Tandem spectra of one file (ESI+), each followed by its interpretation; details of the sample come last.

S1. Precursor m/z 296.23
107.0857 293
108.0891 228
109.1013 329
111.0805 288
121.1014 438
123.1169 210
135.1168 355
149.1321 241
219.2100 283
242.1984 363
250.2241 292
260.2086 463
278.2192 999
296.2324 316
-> Ion formula C18H31O3+; adduct and structure open. The selected precursor is its M+1 isotope peak. It comes off at 317 s.

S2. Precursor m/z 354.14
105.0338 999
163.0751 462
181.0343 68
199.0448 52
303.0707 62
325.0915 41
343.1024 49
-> Unassigned. It comes off at 328 s.

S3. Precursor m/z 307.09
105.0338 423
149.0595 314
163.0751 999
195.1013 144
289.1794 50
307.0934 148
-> Not annotated. It comes off at 312 s.

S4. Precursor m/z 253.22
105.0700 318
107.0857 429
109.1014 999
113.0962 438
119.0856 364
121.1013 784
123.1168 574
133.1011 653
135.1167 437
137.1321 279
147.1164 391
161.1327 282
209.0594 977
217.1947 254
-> Unknown. It comes off at 324 s.

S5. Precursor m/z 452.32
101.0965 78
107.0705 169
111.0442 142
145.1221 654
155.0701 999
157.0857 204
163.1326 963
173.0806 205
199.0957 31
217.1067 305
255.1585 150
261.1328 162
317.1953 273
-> Low-mass fragments fit 163.1326 C8H19O3+, 157.0857 C8H13O3+, 155.0701 C8H11O3+, 145.1221 C8H17O2+, 107.0705 C4H11O3+. It comes off at 321 s.

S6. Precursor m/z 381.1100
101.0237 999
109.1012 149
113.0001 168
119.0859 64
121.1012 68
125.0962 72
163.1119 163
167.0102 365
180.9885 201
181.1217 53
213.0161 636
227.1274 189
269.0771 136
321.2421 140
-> Low-mass fragments fit 163.1119 C11H15O+, 125.0962 C8H13O+, 119.0859 C9H11+, 109.1012 C8H13+, 101.0237 C4H5O3+. It comes off at 317 s.

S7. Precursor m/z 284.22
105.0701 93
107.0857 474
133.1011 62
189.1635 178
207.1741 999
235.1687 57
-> No annotation. It comes off at 323 s.

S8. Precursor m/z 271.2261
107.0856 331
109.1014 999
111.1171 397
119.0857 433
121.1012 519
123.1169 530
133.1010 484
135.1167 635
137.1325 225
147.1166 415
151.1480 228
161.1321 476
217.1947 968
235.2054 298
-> Low-mass fragments fit 151.1480 C11H19+, 137.1325 C10H17+, 123.1169 C9H15+, 111.1171 C8H15+, 109.1014 C8H13+. It comes off at 315 s.

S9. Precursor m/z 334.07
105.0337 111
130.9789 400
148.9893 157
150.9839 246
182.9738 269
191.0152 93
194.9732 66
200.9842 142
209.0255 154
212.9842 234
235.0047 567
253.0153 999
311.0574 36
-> Likely iron adduct ion: FeC13H21NO4Na+. Confidence 0.58. It comes off at 319 s.

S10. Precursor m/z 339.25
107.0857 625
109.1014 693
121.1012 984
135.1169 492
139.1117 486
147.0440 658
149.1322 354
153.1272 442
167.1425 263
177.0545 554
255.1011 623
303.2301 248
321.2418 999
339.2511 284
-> Low-mass fragments fit 139.1117 C9H15O+, 135.1169 C10H15+, 109.1014 C8H13+, 107.0857 C8H11+. It comes off at 318 s.

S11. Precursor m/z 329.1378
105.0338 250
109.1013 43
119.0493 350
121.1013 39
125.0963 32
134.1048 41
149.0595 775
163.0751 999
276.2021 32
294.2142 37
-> Not annotated. It comes off at 312 s.

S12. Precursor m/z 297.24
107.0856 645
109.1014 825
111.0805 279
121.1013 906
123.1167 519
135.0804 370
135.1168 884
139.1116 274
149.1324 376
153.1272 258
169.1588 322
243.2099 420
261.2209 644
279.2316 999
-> Unknown. It comes off at 315 s.

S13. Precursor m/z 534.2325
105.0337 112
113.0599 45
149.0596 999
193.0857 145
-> Unassigned. It comes off at 312 s.

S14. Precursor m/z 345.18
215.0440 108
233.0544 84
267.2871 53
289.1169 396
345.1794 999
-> Not annotated. It comes off at 313 s.

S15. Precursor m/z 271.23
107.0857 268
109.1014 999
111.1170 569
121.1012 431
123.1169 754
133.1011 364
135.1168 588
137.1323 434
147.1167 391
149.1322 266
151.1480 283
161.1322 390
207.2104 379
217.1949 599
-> No annotation. It comes off at 321 s.

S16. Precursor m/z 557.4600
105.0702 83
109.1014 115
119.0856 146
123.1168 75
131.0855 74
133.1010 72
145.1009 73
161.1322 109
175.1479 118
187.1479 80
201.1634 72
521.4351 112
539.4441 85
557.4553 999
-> Low-mass fragments fit 161.1322 C12H17+, 123.1168 C9H15+, 119.0856 C9H11+, 109.1014 C8H13+, 105.0702 C8H9+. It comes off at 321 s.

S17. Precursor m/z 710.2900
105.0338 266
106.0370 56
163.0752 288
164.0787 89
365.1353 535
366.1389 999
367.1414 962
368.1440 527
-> No confident match or formula. It comes off at 327 s.

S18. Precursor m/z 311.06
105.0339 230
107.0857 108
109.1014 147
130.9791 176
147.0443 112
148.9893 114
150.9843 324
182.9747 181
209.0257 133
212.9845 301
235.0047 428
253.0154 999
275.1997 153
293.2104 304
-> Low-mass fragments fit 109.1014 C8H13+, 107.0857 C8H11+. It comes off at 328 s.

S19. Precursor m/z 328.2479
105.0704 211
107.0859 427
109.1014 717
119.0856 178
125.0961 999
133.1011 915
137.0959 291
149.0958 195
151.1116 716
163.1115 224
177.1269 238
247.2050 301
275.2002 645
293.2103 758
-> Low-mass fragments fit 151.1116 C10H15O+, 137.0959 C9H13O+, 125.0961 C8H13O+, 109.1014 C8H13+, 107.0859 C8H11+. It comes off at 312 s.

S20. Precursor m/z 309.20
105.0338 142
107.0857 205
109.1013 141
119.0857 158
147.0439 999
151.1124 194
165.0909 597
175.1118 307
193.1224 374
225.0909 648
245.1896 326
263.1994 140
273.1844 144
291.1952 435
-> Low-mass fragments fit 119.0857 C9H11+, 109.1013 C8H13+, 107.0857 C8H11+. It comes off at 329 s.

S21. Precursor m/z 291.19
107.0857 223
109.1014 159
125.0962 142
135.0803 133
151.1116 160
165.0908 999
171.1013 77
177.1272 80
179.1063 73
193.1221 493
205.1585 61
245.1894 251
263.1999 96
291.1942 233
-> Low-mass fragments fit 171.1013 C9H15O3+, 125.0962 C8H13O+, 109.1014 C8H13+, 107.0857 C8H11+. It comes off at 315 s.

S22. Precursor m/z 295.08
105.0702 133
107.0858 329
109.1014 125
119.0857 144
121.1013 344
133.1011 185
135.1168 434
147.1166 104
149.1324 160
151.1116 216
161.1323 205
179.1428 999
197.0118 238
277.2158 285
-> Low-mass fragments fit 133.1011 C10H13+, 119.0857 C9H11+, 109.1014 C8H13+, 107.0858 C8H11+, 105.0702 C8H9+. It comes off at 327 s.

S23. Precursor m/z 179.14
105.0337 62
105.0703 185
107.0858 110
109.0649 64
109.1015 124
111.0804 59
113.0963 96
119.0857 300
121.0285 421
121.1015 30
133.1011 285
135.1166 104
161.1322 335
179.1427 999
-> Low-mass fragments fit 135.1166 C10H15+, 133.1011 C10H13+, 119.0857 C9H11+, 109.1015 C8H13+, 107.0858 C8H11+. It comes off at 328 s.

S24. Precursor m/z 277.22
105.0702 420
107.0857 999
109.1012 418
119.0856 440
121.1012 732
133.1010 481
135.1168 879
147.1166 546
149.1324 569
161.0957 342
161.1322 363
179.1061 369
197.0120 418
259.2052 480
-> No annotation. It comes off at 324 s.

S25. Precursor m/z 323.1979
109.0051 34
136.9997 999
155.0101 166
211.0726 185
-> No confident match or formula. It comes off at 313 s.

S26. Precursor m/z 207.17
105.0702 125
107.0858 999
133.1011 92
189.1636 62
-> Unknown. It comes off at 322 s.

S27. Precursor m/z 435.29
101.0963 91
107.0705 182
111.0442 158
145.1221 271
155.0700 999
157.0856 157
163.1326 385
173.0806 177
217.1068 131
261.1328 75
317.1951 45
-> Low-mass fragments fit 163.1326 C8H19O3+, 155.0700 C8H11O3+, 145.1221 C8H17O2+, 111.0442 C6H7O2+, 107.0705 C4H11O3+. It comes off at 321 s.

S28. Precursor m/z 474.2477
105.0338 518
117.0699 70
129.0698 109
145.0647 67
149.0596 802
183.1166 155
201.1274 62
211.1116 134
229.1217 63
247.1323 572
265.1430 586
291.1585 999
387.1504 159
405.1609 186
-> Low-mass fragments fit 129.0698 C10H9+, 117.0699 C9H9+. It comes off at 325 s.

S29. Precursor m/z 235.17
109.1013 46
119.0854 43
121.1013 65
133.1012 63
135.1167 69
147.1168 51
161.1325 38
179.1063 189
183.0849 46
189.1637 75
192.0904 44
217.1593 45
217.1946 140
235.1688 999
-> Low-mass fragments fit 147.1168 C11H15+, 135.1167 C10H15+, 133.1012 C10H13+, 119.0854 C9H11+, 109.1013 C8H13+. It comes off at 315 s.

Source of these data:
Listed for the study as a whole: Homo sapiens, Felis catus
Acquired on: qExactive
Preparation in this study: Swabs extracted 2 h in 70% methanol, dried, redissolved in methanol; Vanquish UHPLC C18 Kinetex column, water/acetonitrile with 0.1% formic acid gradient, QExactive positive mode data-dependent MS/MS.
Extract: 70% methanol swab extract
Method: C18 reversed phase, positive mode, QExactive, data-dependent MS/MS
Project: Fermentation Festival Samples GNPS
